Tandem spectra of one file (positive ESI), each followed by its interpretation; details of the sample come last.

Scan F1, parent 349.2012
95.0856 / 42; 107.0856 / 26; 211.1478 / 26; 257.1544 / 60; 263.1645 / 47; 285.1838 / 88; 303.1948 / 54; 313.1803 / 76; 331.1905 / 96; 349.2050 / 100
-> Small ions: 107.0856 C8H11+, 95.0856 C7H11+. No confident formula. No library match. Retention 9.3 min.

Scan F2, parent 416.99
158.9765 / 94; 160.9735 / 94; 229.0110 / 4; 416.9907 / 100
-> Likely inorganic or metal-containing ion. Estimated probability 0.80. Retention 9.5 min.

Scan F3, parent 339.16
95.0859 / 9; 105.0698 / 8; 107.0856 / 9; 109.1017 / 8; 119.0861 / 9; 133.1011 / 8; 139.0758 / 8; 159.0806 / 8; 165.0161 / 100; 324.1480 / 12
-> Small ions: 139.0758 C8H11O2+, 133.1011 C10H13+, 119.0861 C9H11+, 109.1017 C8H13+, 107.0856 C8H11+, 105.0698 C8H9+, 95.0859 C7H11+. No confident formula. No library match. Retention 9.5 min.

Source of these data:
Source given for the study: environmental samples
Instrument: Q Exactive
Study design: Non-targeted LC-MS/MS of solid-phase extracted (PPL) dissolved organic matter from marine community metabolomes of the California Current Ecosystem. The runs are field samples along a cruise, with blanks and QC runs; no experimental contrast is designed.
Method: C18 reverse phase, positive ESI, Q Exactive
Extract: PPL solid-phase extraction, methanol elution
Material: seawater dissolved organic matter
Latitude and longitude as deposited: 34.85 N, 121.50 W
Study: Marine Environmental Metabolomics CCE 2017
